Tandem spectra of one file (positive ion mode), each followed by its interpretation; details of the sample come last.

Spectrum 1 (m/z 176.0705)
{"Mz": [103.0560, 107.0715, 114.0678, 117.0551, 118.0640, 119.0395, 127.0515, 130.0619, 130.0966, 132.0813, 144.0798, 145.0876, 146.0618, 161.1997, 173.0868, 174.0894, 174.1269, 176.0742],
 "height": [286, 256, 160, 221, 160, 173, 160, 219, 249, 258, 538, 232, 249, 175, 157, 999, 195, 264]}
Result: Tentative composition C10H10NO2+. Some main peaks are unassigned, so the spectrum may be mixed. Retention time: 0.6 min.

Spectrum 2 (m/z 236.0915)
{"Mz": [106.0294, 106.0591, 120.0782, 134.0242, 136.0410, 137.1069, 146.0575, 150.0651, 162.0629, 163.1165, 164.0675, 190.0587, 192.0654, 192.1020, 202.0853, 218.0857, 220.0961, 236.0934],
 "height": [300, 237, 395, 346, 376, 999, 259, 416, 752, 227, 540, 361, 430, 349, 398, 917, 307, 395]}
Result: Tentative composition C12H14NO4+. This scan alone may not settle the call. Some main peaks are unassigned, so the spectrum may be mixed. Retention time: 0.9 min.

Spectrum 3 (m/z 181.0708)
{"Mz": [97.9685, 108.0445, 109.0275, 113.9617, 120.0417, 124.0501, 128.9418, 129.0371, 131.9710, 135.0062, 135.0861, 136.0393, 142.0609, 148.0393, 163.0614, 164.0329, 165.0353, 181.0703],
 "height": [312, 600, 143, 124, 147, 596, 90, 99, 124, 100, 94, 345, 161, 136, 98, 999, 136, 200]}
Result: Tentative composition C7H9N4O2+. This scan alone may not settle the call. Retention time: 1.1 min.

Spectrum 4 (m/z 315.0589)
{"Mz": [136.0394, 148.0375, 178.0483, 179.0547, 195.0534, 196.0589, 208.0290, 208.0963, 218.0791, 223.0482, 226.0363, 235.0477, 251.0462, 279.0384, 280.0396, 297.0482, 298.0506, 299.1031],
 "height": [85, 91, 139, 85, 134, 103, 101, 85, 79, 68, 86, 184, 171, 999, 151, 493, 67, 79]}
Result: Likely formula C15H10N2O6 ([M+H]+, ion C15H11N2O6+). This scan alone may not settle the call. Estimated probability 0.73. Retention time: 1.5 min.
Peaks: m/z 136.0394 C7H6NO2+; m/z 148.0375 C8H6NO2+; m/z 178.0483 C9H8NO3+; m/z 195.0534 C12H7N2O+; m/z 223.0482 C13H7N2O2+; m/z 226.0363 C9H8NO6+; m/z 297.0482 C15H9N2O5+

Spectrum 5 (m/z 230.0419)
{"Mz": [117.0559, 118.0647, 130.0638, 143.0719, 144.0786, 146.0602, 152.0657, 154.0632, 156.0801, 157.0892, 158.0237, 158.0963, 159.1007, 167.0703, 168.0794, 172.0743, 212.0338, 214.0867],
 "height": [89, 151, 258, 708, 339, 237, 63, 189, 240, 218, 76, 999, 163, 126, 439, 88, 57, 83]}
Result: Ion formula C10H9NNaO4+; adduct and structure open. This ion alone may not settle the call. Some main peaks are unassigned, so the spectrum may be mixed. Retention time: 2.2 min.

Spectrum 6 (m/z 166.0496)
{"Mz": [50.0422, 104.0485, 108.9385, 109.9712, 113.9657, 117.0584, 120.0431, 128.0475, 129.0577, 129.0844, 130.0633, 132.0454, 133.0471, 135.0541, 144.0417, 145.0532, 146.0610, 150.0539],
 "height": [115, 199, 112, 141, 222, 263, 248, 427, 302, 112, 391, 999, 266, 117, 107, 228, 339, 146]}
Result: Tentative composition C8H8NO3+. Some main peaks are unassigned, so the spectrum may be mixed. Retention time: 2.9 min.

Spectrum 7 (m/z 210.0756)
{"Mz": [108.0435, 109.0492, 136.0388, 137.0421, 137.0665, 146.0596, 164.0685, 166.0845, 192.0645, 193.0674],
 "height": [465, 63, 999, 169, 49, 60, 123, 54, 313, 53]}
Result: [M+H]+ of C10H11NO4, probably 2-hydroxy-5-(propanoylamino)benzoic acid, CCC(=O)Nc1ccc(O)c(C(=O)O)c1. Likely class: Benzene and substituted derivatives. Estimated probability 0.76. Retention time: 3.0 min.
Candidates for C10H11NO4 [M+H]+, with the chance of each: 2-hydroxy-5-(propanoylamino)benzoic acid, CCC(=O)Nc1ccc(O)c(C(=O)O)c1: 0.76; something else: 0.24
Peaks: m/z 108.0435 C6H6NO+; m/z 136.0388 C7H6NO2+; m/z 146.0596 C9H8NO+; m/z 166.0845 C9H12NO2+; m/z 192.0645 C10H10NO3+

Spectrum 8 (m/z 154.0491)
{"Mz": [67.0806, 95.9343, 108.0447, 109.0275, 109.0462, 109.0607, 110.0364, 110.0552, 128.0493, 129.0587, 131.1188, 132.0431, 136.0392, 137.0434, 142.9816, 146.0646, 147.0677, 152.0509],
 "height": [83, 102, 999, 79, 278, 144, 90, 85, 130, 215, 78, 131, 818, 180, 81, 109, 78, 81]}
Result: Likely formula C7H7NO3 ([M+H]+, ion C7H8NO3+). Estimated probability 0.90. Retention time: 3.1 min.
Candidates for C7H7NO3 [M+H]+, with the chance of each: 3-Hydroxyanthranilic acid, Nc1c(O)cccc1C(=O)O: 0.07; 3-hydroxy-2-methylidene-1H-pyridine-4-carboxylic acid, C=C1NC=CC(C(=O)O)=C1O: 0.03; something else: 0.90
Peaks: m/z 108.0447 C6H6NO+; m/z 109.0275 C6H5O2+; m/z 136.0392 C7H6NO2+

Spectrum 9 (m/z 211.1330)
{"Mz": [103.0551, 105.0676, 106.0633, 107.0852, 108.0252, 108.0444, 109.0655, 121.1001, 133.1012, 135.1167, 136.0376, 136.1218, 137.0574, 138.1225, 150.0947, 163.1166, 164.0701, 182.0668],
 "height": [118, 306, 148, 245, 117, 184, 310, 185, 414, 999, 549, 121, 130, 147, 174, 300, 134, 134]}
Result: Tentative composition C12H19O3+. Some main peaks are unassigned, so the spectrum may be mixed. Retention time: 3.5 min.

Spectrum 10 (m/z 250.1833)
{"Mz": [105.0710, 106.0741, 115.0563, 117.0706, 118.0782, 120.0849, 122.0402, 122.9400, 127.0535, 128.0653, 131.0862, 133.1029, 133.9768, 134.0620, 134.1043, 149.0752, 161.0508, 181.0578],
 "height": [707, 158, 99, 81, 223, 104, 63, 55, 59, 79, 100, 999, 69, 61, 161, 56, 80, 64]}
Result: Tentative composition C15H24NO2+. This scan alone may not settle the call. Estimated probability 0.80. Retention time: 4.5 min.
Peaks: m/z 105.0710 C8H9+; m/z 117.0706 C9H9+; m/z 127.0535 C10H7+; m/z 131.0862 C10H11+; m/z 133.1029 C10H13+

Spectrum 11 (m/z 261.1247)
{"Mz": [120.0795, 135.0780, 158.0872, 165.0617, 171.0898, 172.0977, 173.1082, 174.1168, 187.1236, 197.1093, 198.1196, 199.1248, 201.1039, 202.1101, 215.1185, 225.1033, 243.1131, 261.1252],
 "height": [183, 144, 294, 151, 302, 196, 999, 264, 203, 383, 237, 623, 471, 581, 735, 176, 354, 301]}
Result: Likely formula C14H16N2O3 ([M+H]+, ion C14H17N2O3+). This scan alone may not settle the call. Estimated probability 0.92. Retention time: 4.9 min.
Candidates for C14H16N2O3 [M+H]+, with the chance of each: Cc1cc2nc(C3CCC(C(=O)O)O3)[nH]c2cc1C: 0.12; Cc1cc(C)c2nc(C3CCC(C(=O)O)O3)[nH]c2c1: 0.03; something else: 0.85
Peaks: m/z 120.0795 C8H10N+; m/z 135.0780 C4H11N2O3+; m/z 171.0898 C11H11N2+; m/z 172.0977 C8H14NO3+; m/z 173.1082 C11H13N2+; m/z 187.1236 C12H15N2+; m/z 197.1093 C13H13N2+; m/z 199.1248 C13H15N2+; m/z 201.1039 C12H13N2O+; m/z 215.1185 C13H15N2O+; m/z 225.1033 C14H13N2O+; m/z 243.1131 C14H15N2O2+; m/z 261.1252 precursor

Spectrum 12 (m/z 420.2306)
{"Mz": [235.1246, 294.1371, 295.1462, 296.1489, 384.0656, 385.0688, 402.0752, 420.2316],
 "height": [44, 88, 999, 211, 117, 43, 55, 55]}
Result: Tentative composition C25H30N3O3+. This scan alone may not settle the call. Estimated probability 0.72. Retention time: 5.2 min.
Peaks: m/z 235.1246 C16H15N2+; m/z 420.2316 precursor

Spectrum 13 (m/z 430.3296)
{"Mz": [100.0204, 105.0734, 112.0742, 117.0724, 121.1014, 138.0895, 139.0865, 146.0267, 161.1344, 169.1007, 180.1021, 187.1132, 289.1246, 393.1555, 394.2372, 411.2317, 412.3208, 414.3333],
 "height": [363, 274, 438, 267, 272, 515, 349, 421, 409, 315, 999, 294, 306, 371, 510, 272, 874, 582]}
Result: Tentative composition C27H44NO3+. Some main peaks are unassigned, so the spectrum may be mixed. Retention time: 6.2 min.

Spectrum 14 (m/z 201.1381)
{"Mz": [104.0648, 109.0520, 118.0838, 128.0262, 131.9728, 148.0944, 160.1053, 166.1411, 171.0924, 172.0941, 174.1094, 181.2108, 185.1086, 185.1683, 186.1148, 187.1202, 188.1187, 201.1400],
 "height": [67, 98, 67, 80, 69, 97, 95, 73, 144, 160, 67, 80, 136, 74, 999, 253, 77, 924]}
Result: Tentative composition C13H17N2+. Estimated probability 0.57. Retention time: 7.0 min.
Peaks: m/z 171.0924 C11H11N2+; m/z 185.1086 C12H13N2+; m/z 201.1400 precursor

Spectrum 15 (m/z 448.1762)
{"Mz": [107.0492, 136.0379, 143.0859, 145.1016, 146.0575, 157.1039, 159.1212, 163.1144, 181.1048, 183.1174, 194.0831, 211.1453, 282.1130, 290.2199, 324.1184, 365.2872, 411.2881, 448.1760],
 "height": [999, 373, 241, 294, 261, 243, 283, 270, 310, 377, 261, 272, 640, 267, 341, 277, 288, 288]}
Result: Ion formula C26H26NO6+; adduct and structure open. This scan alone may not settle the call. Estimated probability 0.91. Retention time: 7.1 min.
Peaks: m/z 107.0492 C7H7O+; m/z 136.0379 C7H6NO2+; m/z 143.0859 C11H11+; m/z 145.1016 C11H13+; m/z 183.1174 C14H15+; m/z 194.0831 C10H12NO3+; m/z 282.1130 C17H16NO3+; m/z 448.1760 precursor

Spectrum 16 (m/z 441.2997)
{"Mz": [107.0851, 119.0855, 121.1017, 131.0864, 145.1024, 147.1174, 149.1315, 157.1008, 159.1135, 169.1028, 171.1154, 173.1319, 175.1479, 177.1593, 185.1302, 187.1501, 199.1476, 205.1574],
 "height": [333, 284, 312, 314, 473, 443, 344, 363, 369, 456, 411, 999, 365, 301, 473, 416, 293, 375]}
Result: Likely formula C28H40O4 ([M+H]+, ion C28H41O4+). Estimated probability 0.83. Retention time: 7.5 min.
Peaks: m/z 107.0851 C8H11+; m/z 119.0855 C9H11+; m/z 121.1017 C9H13+; m/z 131.0864 C10H11+; m/z 145.1024 C11H13+; m/z 147.1174 C11H15+; m/z 149.1315 C11H17+; m/z 157.1008 C12H13+; m/z 169.1028 C13H13+; m/z 171.1154 C13H15+; m/z 173.1319 C13H17+; m/z 175.1479 C13H19+; m/z 185.1302 C14H17+; m/z 187.1501 C14H19+; m/z 199.1476 C15H19+; m/z 205.1574 C14H21O+

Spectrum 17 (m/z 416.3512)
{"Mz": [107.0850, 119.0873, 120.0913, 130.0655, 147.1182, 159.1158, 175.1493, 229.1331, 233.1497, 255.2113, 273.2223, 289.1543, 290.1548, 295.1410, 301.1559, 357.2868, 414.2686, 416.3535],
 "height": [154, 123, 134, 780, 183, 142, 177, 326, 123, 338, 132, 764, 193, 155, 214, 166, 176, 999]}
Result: Tentative composition C27H46NO2+. Retention time: 7.6 min.

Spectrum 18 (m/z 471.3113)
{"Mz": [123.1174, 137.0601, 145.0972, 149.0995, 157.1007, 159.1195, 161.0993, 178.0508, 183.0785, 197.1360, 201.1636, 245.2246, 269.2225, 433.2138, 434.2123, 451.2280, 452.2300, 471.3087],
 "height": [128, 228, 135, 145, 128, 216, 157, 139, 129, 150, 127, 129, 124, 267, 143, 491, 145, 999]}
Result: Tentative composition C27H44NaO5+. This ion alone may not settle the call. Retention time: 8.0 min.

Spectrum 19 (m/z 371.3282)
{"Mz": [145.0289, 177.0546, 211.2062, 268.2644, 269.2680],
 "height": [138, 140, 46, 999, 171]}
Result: Tentative composition C21H43N2O3+. Estimated probability 0.77. Retention time: 8.0 min.
Peaks: m/z 211.2062 C14H27O+; m/z 268.2644 C17H34NO+

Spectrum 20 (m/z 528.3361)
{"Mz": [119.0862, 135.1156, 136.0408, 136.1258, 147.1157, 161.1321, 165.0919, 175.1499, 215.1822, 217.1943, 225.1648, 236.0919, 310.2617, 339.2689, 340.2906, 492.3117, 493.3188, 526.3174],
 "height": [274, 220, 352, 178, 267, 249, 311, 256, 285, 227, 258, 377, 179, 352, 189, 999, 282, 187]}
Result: Tentative composition C28H50NO6S+. This scan alone may not settle the call. Estimated probability 0.79. Retention time: 9.3 min.
Peaks: m/z 119.0862 C9H11+; m/z 135.1156 C10H15+; m/z 147.1157 C11H15+; m/z 161.1321 C12H17+; m/z 165.0919 C10H13O2+; m/z 215.1822 C13H27S+; m/z 217.1943 C16H25+; m/z 236.0919 C12H14NO4+; m/z 339.2689 C21H39OS+; m/z 492.3117 C28H46NO4S+

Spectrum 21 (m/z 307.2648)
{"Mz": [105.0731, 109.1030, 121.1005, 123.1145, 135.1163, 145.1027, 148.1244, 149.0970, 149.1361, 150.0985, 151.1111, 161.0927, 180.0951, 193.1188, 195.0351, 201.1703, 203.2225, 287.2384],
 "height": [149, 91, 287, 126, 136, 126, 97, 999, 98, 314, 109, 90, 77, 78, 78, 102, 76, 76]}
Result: Tentative composition C20H35O2+. Estimated probability 0.61. Retention time: 9.9 min.
Peaks: m/z 121.1005 C9H13+; m/z 135.1163 C10H15+; m/z 145.1027 C11H13+; m/z 149.0970 C10H13O+; m/z 151.1111 C10H15O+

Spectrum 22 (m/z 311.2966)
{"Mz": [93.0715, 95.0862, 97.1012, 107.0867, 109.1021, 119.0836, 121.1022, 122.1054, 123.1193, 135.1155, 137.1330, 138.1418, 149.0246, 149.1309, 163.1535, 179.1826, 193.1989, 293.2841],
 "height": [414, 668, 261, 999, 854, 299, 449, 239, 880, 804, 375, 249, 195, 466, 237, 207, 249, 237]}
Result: Tentative composition C20H39O2+. Some main peaks are unassigned, so the spectrum may be mixed. Retention time: 10.0 min.

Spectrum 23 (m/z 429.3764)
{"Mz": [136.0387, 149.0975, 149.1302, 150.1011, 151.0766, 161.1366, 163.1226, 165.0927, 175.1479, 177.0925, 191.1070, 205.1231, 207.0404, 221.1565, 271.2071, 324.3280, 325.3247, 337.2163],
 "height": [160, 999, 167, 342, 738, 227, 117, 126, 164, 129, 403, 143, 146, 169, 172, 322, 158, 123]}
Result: Tentative composition C29H49O2+. This scan alone may not settle the call. Estimated probability 0.80. Retention time: 10.2 min.
Peaks: m/z 149.0975 C10H13O+; m/z 151.0766 C9H11O2+; m/z 165.0927 C10H13O2+; m/z 175.1479 C13H19+; m/z 177.0925 C11H13O2+; m/z 191.1070 C12H15O2+; m/z 205.1231 C13H17O2+; m/z 271.2071 C19H27O+

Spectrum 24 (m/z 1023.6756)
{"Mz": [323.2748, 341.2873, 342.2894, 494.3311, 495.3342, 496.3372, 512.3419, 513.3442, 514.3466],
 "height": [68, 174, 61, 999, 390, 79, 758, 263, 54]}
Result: Tentative composition C62H91N2O10+. Likely class: Steroids and steroid derivatives. Estimated probability 0.90. Retention time: 10.2 min.
Peaks: m/z 323.2748 C24H35+; m/z 341.2873 C24H37O+

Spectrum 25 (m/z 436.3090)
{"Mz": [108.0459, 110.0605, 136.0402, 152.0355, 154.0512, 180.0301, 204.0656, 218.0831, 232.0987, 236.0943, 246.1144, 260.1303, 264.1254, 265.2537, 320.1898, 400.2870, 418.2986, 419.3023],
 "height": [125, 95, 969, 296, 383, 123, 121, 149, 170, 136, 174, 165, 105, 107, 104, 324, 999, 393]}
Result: Likely formula C25H41NO5 ([M+H]+, ion C25H42NO5+). Likely class: Benzene and substituted derivatives. This scan alone may not settle the call. Estimated probability 0.82. Retention time: 10.4 min.
Candidates for C25H41NO5 [M+H]+, with the chance of each: CCCCCCC(O)CCCCCCCCCCC(=O)Nc1ccc(O)c(C(=O)O)c1 (in silico): 0.17; something else: 0.83
Peaks: m/z 108.0459 C6H6NO+; m/z 110.0605 C6H8NO+; m/z 136.0402 C7H6NO2+; m/z 152.0355 C7H6NO3+; m/z 154.0512 C7H8NO3+; m/z 180.0301 C8H6NO4+; m/z 204.0656 C11H10NO3+; m/z 218.0831 C12H12NO3+; m/z 232.0987 C13H14NO3+; m/z 236.0943 C12H14NO4+; m/z 264.1254 C14H18NO4+; m/z 265.2537 C18H33O+; m/z 400.2870 C25H38NO3+; m/z 418.2986 C25H40NO4+

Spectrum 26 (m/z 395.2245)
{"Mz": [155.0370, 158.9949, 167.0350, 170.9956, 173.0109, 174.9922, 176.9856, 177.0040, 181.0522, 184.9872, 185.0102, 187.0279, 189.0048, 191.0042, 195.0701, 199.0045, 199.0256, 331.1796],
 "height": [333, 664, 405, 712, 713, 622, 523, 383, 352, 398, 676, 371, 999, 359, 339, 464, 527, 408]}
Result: Likely metal adduct ion. This scan alone may not settle the call. Estimated probability 0.56. Retention time: 12.5 min.

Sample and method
Organism: Homo sapiens
Mass spectrometer: maXis
Study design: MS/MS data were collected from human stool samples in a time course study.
Method: maXis instrument, MS/MS
Material: stool
Data set: Human Stool Study from Human Stool
